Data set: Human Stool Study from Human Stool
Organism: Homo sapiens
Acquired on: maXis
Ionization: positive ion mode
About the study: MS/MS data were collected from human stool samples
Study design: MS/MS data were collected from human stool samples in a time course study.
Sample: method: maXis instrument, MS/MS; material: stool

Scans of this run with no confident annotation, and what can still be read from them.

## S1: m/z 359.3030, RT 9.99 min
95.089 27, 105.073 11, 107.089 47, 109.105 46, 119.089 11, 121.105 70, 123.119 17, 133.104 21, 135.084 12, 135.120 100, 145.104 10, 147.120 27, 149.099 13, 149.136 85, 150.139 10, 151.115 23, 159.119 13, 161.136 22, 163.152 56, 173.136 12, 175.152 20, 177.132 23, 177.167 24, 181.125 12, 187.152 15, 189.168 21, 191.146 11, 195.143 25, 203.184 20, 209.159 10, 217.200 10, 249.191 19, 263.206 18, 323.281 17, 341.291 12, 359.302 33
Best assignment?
Neutral losses: H2O to 341.291, 2 H2O to 323.281. No confident formula. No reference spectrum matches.

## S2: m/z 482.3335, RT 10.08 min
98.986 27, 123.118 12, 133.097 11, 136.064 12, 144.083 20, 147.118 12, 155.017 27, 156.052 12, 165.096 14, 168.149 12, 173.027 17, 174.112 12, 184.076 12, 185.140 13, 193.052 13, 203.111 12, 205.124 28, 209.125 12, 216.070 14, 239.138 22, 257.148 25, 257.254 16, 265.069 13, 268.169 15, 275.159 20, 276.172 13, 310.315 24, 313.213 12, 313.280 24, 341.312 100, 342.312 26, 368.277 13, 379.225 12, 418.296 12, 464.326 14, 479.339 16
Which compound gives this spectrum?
Neutral losses: H2O to 464.326, C2H8NO4P to 341.312. Small ions: 123.118 C9H15+. No confident formula. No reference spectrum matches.

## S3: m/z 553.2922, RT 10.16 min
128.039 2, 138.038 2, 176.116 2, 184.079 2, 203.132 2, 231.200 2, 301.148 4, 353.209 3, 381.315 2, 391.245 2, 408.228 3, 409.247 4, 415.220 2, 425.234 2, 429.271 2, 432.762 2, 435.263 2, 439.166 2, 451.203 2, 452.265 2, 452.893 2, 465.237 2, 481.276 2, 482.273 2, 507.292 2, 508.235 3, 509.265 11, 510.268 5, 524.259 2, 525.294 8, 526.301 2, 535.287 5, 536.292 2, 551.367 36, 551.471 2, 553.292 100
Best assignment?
Neutral losses: H2O to 535.287, CO to 525.294. No confident formula. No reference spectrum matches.

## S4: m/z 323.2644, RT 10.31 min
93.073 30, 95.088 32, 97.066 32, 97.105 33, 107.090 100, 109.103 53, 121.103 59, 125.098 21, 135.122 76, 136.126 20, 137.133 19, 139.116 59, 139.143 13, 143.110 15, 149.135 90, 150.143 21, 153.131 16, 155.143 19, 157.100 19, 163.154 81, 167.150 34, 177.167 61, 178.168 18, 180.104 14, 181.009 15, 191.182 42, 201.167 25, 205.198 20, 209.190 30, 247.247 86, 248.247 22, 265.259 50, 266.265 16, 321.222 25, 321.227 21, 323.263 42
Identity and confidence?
Small ions: 163.154 C6H19N4O+, 121.103 C9H13+. No confident formula. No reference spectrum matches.

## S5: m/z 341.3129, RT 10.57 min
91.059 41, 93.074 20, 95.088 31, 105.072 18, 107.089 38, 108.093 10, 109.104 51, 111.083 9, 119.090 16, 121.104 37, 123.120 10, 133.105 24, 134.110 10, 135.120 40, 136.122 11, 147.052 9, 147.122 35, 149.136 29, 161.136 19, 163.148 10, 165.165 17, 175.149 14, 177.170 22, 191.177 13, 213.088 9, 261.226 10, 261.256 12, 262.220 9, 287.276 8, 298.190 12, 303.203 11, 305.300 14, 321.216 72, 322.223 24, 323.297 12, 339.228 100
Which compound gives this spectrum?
Ion formula probably C20H41N2O2+. The call may need more than this one scan. Much of the strong signal is not assigned to this ion.

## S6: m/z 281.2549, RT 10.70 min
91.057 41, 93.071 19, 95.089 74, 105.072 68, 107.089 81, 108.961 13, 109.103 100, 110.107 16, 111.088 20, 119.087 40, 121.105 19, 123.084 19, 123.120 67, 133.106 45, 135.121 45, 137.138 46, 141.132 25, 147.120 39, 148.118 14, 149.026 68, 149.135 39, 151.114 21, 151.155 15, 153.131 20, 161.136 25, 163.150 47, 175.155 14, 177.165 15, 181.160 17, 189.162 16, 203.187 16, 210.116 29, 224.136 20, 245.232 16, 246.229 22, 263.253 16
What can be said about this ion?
Neutral losses: 2 H2O to 245.232. No confident formula. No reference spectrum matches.

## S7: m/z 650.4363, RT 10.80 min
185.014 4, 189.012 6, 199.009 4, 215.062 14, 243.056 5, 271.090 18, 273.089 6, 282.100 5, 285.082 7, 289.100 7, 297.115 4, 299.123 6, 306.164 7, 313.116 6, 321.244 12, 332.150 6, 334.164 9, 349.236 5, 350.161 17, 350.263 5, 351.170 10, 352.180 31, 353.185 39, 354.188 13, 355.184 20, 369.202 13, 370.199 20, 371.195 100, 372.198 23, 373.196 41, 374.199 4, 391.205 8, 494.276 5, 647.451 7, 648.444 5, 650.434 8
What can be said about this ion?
Tentative formulas, best first: C33H65NO9P+, score 0.15. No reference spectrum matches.

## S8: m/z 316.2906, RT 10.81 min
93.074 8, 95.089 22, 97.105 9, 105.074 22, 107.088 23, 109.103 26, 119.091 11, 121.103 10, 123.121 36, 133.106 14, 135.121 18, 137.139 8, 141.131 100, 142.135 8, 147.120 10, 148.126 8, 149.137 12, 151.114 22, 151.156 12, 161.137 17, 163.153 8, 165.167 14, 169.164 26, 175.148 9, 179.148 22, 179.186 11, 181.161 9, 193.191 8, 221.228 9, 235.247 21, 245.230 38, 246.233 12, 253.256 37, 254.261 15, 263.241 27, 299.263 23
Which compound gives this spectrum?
Neutral losses: NH3 to 299.263. Small ions: 109.103 C8H13+. No confident formula. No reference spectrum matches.

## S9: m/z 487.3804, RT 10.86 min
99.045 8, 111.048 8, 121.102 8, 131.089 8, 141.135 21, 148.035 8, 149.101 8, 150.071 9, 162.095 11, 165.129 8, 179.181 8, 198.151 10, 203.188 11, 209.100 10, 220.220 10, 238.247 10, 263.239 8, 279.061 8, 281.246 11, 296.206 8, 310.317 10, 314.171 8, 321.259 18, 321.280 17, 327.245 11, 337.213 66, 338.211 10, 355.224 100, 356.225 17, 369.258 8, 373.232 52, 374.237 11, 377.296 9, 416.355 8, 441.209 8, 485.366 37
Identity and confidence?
Small ions: 165.129 C11H17O+, 121.102 C9H13+. No confident formula. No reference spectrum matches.

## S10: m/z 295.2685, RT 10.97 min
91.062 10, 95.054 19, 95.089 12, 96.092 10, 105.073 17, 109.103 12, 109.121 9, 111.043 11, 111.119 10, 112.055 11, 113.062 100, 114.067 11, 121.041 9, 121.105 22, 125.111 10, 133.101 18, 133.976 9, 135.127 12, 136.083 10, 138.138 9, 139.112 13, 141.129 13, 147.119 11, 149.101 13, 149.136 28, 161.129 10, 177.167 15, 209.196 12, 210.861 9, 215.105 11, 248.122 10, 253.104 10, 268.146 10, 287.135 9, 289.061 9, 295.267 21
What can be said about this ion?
No confident formula. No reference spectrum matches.

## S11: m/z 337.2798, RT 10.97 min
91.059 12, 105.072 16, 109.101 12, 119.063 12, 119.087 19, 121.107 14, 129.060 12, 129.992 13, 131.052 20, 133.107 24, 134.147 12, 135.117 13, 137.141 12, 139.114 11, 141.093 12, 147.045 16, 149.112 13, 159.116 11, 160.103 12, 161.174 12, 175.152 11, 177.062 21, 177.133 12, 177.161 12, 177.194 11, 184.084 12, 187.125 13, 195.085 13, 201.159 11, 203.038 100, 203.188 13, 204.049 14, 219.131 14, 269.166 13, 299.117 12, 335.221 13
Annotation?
Small ions: 135.117 C10H15+. No confident formula. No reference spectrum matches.

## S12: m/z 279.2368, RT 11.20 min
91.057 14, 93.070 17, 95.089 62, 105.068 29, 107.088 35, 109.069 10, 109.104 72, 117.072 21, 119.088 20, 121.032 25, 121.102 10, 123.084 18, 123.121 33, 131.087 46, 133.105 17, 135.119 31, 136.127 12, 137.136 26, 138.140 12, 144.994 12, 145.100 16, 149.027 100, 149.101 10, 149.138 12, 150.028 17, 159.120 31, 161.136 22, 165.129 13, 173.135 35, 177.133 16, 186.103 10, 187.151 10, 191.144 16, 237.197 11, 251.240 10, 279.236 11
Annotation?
Small ions: 149.138 C5H17N4O+. No confident formula. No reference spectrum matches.

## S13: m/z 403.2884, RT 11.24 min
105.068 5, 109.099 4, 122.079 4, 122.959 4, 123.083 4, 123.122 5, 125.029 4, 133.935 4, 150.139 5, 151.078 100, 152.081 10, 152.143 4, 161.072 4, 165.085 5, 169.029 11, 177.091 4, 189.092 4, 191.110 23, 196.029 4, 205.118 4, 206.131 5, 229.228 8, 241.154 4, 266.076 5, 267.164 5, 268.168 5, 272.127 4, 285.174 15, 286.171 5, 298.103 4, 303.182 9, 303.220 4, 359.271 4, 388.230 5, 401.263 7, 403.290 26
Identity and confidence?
Ion formula probably C25H39O4+. This scan alone may not settle the call. Much of the strong signal is not assigned to this ion.

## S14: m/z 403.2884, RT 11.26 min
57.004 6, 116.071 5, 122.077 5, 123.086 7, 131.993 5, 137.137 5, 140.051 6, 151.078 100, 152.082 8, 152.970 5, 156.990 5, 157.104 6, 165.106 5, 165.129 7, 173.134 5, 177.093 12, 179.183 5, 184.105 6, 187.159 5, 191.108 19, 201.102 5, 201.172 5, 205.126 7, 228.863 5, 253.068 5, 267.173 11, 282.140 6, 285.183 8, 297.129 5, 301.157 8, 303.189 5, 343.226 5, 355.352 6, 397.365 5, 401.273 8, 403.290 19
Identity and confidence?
Ion formula probably C25H39O4+. This scan alone may not settle the call. Much of the strong signal is not assigned to this ion.

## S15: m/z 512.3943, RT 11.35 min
95.083 6, 96.094 7, 109.075 7, 119.084 7 <C9H11+>, 123.120 9, 129.107 7, 132.016 6, 133.108 10, 135.119 8, 136.124 7, 140.068 20, 141.989 7, 142.030 100, 146.111 6, 147.119 23, 148.131 6, 149.134 14 <C11H17+>, 157.105 7, 161.132 8 <C12H17+>, 163.153 10, 171.127 6, 175.155 6, 201.158 6, 203.060 6, 207.074 7, 212.084 6, 217.199 8, 228.887 6, 245.229 6 <C18H29+>, 307.149 6, 327.251 10 <C19H35O4+ loss of C10H19NO2>, 341.306 10 <C21H41O3+ loss of C8H13NO3>, 369.358 12, 371.373 7, 373.236 6, 419.421 6
Best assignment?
Ion formula probably C29H54NO6+.

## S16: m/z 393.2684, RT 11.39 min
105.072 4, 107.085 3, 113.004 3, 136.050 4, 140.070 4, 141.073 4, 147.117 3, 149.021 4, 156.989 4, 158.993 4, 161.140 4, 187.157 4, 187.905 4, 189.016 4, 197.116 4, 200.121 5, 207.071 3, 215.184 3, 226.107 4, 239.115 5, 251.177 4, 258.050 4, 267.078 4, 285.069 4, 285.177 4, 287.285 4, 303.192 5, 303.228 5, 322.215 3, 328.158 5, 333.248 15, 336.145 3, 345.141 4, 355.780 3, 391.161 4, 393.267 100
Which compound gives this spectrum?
Neutral losses: C2H4O2 to 333.248. Small ions: 161.140 C6H17N4O+. No confident formula. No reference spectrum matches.
